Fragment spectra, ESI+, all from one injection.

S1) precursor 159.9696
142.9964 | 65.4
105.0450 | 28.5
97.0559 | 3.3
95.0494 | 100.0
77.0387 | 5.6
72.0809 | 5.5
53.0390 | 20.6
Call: No confident formula. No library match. Elutes at 740 s. CE 30.

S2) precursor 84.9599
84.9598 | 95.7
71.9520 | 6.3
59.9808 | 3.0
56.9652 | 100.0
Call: Likely inorganic or metal-containing ion. This scan alone may not settle the call. Estimated probability 0.78. Elutes at 740 s. CE 30.

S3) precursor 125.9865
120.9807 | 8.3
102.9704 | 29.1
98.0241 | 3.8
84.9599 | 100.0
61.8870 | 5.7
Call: Probably not a sample metabolite as such: calcium adduct ion, CaC3H4NO2+. Estimated probability 0.65. Elutes at 741 s. CE 30.

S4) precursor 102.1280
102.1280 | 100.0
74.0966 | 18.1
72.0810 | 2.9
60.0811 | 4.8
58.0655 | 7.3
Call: Tentatively Triethylamine, CCN(CC)CC (C6H15N, [M+H]+). Estimated probability 0.60. Elutes at 741 s. CE 30.
Annotated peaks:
m/z 102.1280 C6H16N+ precursor
m/z 74.0966 C4H12N+ loss of C2H4
m/z 72.0810 C4H10N+ loss of C2H6
m/z 60.0811 C3H10N+ loss of C3H6
m/z 58.0655 C3H8N+ loss of C3H8
Candidates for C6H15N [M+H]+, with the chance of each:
60% Triethylamine, CCN(CC)CC
40% none of these

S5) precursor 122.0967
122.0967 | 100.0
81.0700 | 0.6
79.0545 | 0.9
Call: Ion formula C8H12N+; adduct and structure open. This scan alone may not settle the call. Estimated probability 0.98. Elutes at 741 s. CE 30.
Annotated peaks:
m/z 122.0967 C8H12N+ precursor
m/z 81.0700 C6H9+ loss of C2H3N
m/z 79.0545 C6H7+ loss of C2H5N

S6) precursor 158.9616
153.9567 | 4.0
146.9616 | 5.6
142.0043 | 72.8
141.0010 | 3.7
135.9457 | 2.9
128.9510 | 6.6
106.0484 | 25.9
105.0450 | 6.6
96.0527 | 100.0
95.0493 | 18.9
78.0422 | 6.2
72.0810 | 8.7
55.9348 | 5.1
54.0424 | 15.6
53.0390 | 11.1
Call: No confident formula. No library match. The spectrum may be mixed. Elutes at 741 s. CE 30.

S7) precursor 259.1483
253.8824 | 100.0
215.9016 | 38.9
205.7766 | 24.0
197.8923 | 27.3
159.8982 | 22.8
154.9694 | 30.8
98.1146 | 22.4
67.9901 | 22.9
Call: Likely inorganic or metal-containing ion. Estimated probability 0.80. Elutes at 741 s. CE 30.

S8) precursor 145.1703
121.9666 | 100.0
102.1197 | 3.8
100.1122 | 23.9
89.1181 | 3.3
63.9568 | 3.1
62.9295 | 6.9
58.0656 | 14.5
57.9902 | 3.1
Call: C8H21N2+; most likely C8H20N2 as [M+H]+. No structure assigned. Much of the strong signal is not assigned to this ion. The spectrum may be mixed. Elutes at 742 s. CE 30.

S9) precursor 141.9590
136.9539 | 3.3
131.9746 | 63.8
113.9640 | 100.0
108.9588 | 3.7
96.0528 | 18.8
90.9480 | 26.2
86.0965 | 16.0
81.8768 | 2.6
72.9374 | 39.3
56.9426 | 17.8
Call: Likely inorganic or metal-containing ion. Estimated probability 0.80. Elutes at 742 s. CE 30.

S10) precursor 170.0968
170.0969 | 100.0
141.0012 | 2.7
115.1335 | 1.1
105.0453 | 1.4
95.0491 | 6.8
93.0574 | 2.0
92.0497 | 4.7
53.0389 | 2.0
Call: Ion formula C12H12N+; adduct and structure open. Elutes at 742 s. CE 30.

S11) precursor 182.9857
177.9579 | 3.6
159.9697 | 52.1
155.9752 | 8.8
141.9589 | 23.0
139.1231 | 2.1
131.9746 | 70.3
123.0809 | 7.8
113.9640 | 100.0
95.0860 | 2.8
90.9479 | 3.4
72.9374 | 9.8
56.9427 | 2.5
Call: Likely inorganic or metal-containing ion. Estimated probability 0.80. Elutes at 742 s. CE 30.

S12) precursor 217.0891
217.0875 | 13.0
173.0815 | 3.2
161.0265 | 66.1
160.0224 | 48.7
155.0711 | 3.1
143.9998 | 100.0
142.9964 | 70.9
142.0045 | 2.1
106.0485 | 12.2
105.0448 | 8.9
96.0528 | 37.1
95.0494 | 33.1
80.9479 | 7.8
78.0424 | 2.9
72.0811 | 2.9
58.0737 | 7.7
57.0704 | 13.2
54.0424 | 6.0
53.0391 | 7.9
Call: Probably not a sample metabolite as such: magnesium adduct ion, MgC4H16N3O4Na+. Estimated probability 0.55. Elutes at 742 s. CE 30.

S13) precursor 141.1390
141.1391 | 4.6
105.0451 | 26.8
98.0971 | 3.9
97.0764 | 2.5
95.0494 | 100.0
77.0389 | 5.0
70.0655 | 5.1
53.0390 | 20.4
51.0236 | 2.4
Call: C8H17N2+; most likely C8H16N2 as [M+H]+. No structure assigned. Much of the strong signal is not assigned to this ion. The spectrum may be mixed. Elutes at 743 s. CE 30.

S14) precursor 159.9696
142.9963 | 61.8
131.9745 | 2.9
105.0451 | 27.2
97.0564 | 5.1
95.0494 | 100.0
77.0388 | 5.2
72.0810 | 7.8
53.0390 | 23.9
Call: No confident formula. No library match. The spectrum may be mixed. Elutes at 743 s. CE 30.

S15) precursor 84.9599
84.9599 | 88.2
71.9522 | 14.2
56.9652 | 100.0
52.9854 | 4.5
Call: Likely inorganic or metal-containing ion. This scan alone may not settle the call. Estimated probability 0.78. Elutes at 744 s. CE 30.

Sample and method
Mass spectrometer: Thermo Q Exactive Plus Orbitrap
Study design: Jejunal lumen fluid was sampled from one human subject at about 30 minute intervals over 8 hours. Metabolite profiles across time give insight into gastrointestinal function, with diet and acetaminophen intake recorded.
Sample: method: HILIC, positive mode; run type: pooled QC; material: Jejunum
Data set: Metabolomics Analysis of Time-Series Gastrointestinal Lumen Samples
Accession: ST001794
